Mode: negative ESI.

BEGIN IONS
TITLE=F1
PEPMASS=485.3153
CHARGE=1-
116.0500 44 C8H6N-
119.1465 7
144.0442 9 C9H6NO-
153.0220 9
174.1240 7
243.0913 7 C17H11N2-
289.7597 6
320.0290 6
340.2628 28 C23H34NO- (C9H7NO lost)
457.6971 7
467.3051 15 C32H39N2O- (H2O lost)
485.3159 100 C32H41N2O2- precursor
END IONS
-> The ion is C32H41N2O2-. Likely class: Indoles and derivatives. This scan alone may not settle the call. RT 181 s. CE 35.

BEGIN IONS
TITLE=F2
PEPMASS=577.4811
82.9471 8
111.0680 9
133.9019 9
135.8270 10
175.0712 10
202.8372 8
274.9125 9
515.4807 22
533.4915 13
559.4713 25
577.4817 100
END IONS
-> Ion formula probably C36H65O5-. RT 182 s. CE 35.

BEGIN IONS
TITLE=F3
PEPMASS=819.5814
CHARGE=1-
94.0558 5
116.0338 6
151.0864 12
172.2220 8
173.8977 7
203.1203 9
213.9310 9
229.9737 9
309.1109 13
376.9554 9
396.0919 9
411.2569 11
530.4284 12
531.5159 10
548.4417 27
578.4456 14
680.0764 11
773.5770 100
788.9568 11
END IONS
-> Neutral losses: CH2O2 to 773.5770. RT 182 s. CE 35.

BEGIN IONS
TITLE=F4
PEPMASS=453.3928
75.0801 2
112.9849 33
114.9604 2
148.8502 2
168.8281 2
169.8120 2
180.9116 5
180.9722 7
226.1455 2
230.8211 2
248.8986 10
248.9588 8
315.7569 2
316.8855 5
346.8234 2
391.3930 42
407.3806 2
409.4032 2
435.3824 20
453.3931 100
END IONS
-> Likely formula C28H54O4 ([M-H]-, ion C28H53O4-). RT 184 s. CE 35.

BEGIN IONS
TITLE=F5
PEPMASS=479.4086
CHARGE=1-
105.0053 4
205.8185 4
241.8669 4
307.0999 4
417.4087 39 C29H53O- (CH2O3 lost)
461.3988 23 C30H53O3- (H2O lost)
479.4091 100 C30H55O4- precursor
END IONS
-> Ion formula probably C30H55O4-. RT 181 s. CE 35.

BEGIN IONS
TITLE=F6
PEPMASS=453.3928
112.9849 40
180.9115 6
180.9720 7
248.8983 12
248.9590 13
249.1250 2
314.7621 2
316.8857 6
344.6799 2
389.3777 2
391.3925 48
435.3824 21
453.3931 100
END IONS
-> Likely formula C28H54O4 ([M-H]-, ion C28H53O4-). RT 181 s. CE 35.

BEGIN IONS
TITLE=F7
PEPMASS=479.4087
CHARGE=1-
93.0854 8
133.0490 7 C5H9O4-
148.1371 7
189.1733 8
293.1718 8
331.3761 7
361.1542 8
371.7026 9
417.4087 26 C29H53O- (CH2O3 lost)
461.3976 26 C30H53O3- (H2O lost)
479.4094 100 C30H55O4- precursor
END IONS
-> Ion formula probably C30H55O4-. RT 184 s. CE 35.

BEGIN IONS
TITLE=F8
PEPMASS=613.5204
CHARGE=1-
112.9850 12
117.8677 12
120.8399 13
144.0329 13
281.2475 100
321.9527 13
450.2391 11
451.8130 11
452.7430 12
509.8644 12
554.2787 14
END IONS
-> Ion formula probably C40H69O4-. This scan alone may not settle the call. Some main peaks are unassigned, so the spectrum may be mixed. RT 181 s. CE 35.

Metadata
Organism or sample type: Homo sapiens
MS platform: Obitrap ID-X Tribrid
Time: 834 days post-mortem
Method: HILIC, negative ESI, metabolomics
Material: tibial bone
Clinical group: deceased body donor
Decomposition stage: Skeletonised
Data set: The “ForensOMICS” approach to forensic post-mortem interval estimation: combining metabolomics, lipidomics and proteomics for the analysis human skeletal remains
